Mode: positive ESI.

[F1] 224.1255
strong (>30%): 51.0227 [C4H3+] 65.0373 [C5H5+] 77.0376 [C6H5+] 91.0538 [C7H7+]
medium (5-30%): 51.9387 52.0263 53.0358 58.0647 [C3H8N+] 78.0401 92.0558 93.0641 207.9656
Annotation: The ion is C12H18NO3+. A better scan would help confirm this. RT 7 s.

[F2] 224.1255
strong (>30%): 51.0221 [C4H3+] 65.0379 [C5H5+] 77.0383 [C6H5+] 91.0518
medium (5-30%): 51.9440 55.9326 75.0190 78.0429 92.0585 152.0557
Annotation: The ion is C12H18NO3+. A better scan would help confirm this. RT 11 s.

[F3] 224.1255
strong (>30%): 51.0233 [C4H3+] 65.0358 77.0383 [C6H5+] 91.0532 [C7H7+]
medium (5-30%): 50.0177 51.9383 52.0289 61.0047 63.0219 [C5H3+] 78.0370 79.0550 [C6H7+] 102.9268 103.0512 176.0589
Annotation: Ion formula probably C12H18NO3+. A better scan would help confirm this. RT 13 s.

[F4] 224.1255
strong (>30%): 51.0218 [C4H3+] 65.0396 [C5H5+] 77.0382 [C6H5+] 91.0528 [C7H7+]
medium (5-30%): 51.9395 55.0207 68.9413 75.0222 78.0428 89.0345 102.0429
Annotation: The ion is C12H18NO3+. A better scan would help confirm this. RT 14 s.

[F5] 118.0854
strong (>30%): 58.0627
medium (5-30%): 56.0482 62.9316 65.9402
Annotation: The ion is C5H12NO2+. Much of the strong signal is not assigned to this ion. RT 18 s.

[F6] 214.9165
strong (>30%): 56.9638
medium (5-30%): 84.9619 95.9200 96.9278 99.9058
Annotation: Likely inorganic or metal-containing ion. RT 18 s.

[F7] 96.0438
strong (>30%): 50.0146 51.0077 52.0173 [C3H2N+ (loss of C2H4O)] 55.9347
medium (5-30%): 56.9024 69.9353
Annotation: Likely formula C5H5NO ([M+H]+, ion C5H6NO+). A better scan would help confirm this. RT 25 s.
Chance of each structure for C5H5NO [M+H]+: 2-Pyridone, O=c1cccc[nH]1, p=31%; pyran-4-imine, N=c1ccocc1, p=5%; 4-Pyridinol, O=c1cc[nH]cc1, p=4%; 3-hydroxypyridine, Oc1cccnc1, p=3%; none of these, p=57%

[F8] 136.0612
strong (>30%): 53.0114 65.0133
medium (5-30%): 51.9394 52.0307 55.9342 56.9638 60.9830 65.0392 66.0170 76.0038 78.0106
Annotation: The ion is C5H6N5+. Much of the strong signal is not assigned to this ion. RT 27 s.

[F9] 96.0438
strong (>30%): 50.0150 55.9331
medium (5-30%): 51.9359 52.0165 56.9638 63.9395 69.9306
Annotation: The ion is C5H6NO+. A better scan would help confirm this. Much of the strong signal is not assigned to this ion. RT 27 s.

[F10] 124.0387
strong (>30%): 50.0157 51.0223 [C4H3+ (loss of C2H3NO2)] 52.0178 [C3H2N+ (loss of C3H4O2)] 52.0279
medium (5-30%): 54.0347 78.0332 [C5H4N+ (loss of CH2O2)] 79.0358
Annotation: [M+H]+ of C6H5NO2; best candidate, uncertain: nicotinic acid, O=C(O)c1cccnc1. RT 29 s.
Chance of each structure for C6H5NO2 [M+H]+: nicotinic acid, O=C(O)c1cccnc1, p=64%; Isonicotinic acid, O=C(O)c1ccncc1, p=8%; none of these, p=28%

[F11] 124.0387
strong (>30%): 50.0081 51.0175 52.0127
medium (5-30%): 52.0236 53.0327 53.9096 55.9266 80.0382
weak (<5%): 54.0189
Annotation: The ion is C6H6NO2+. A better scan would help confirm this. Much of the strong signal is not assigned to this ion. RT 29 s.

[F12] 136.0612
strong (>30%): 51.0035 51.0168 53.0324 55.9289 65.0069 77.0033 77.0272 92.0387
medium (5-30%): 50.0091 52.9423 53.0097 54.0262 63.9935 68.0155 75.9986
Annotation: Ion formula probably C5H6N5+. A better scan would help confirm this. Much of the strong signal is not assigned to this ion. RT 29 s.

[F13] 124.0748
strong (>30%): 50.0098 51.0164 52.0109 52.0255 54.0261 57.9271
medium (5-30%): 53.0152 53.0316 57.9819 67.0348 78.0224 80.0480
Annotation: The ion is C7H10NO+. A better scan would help confirm this. Much of the strong signal is not assigned to this ion. RT 30 s.

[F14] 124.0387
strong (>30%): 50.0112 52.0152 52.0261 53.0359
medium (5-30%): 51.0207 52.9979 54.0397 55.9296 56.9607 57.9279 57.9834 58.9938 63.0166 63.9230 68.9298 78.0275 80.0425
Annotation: The ion is C6H6NO2+. Much of the strong signal is not assigned to this ion. RT 30 s.

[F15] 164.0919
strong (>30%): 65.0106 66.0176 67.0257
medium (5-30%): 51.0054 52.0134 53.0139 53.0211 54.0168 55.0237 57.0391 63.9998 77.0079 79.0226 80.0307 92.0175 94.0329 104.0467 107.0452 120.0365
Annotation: The ion is C7H10N5+. A better scan would help confirm this. Much of the strong signal is not assigned to this ion. RT 31 s.

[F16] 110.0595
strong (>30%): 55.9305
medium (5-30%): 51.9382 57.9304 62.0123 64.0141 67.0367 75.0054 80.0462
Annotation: The ion is C6H8NO+. A better scan would help confirm this. Much of the strong signal is not assigned to this ion. RT 31 s.

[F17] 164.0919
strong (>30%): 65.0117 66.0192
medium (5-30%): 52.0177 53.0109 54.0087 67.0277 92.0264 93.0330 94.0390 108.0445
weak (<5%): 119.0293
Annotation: The ion is C7H10N5+. A better scan would help confirm this. Much of the strong signal is not assigned to this ion. RT 31 s.

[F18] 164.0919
strong (>30%): 52.0165 [C3H2N+] 65.0132 [C3HN2+ (loss of C4H9N3)] 66.0200 67.0280 [C3H3N2+ (loss of C4H7N3)] 79.0278 [C4H3N2+ (loss of C3H7N3)] 80.0358
medium (5-30%): 54.0235 55.0191 68.0344 69.0423 77.0108 81.0305 93.0282 94.0448 119.0323
Annotation: Likely formula C7H9N5 ([M+H]+, ion C7H10N5+). RT 32 s.
Chance of each structure for C7H9N5 [M+H]+: 6-dimethylaminopurine, CN(C)c1ncnc2nc[nH]c12, p=27%; none of these, p=73%

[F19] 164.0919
strong (>30%): 65.0124 [C3HN2+ (loss of C4H9N3)] 66.0204 68.0468
medium (5-30%): 53.0128 [C2HN2+] 53.0258 54.0198 54.0328 [C3H4N+] 57.0445 [C2H5N2+] 63.0257 67.0300 [C3H3N2+ (loss of C4H7N3)] 77.0141 [C4HN2+ (loss of C3H9N3)] 79.0283 [C4H3N2+ (loss of C3H7N3)] 81.0309 93.0175 93.0278 94.0376
Annotation: [M+H]+ of C7H9N5; best candidate, uncertain: 6-dimethylaminopurine, CN(C)c1ncnc2nc[nH]c12. RT 33 s.
Chance of each structure for C7H9N5 [M+H]+: 6-dimethylaminopurine, CN(C)c1ncnc2nc[nH]c12, p=54%; none of these, p=46%

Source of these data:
Source: Antarctic bacteria
Acquired on: Agilent QTOF
Treatment: sodium nitroprusside (SNP)
Medium: IMA
Title: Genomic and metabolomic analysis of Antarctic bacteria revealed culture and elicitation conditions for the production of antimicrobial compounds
Keywords: Metabolome, Antarctic, Bacteria
Accession: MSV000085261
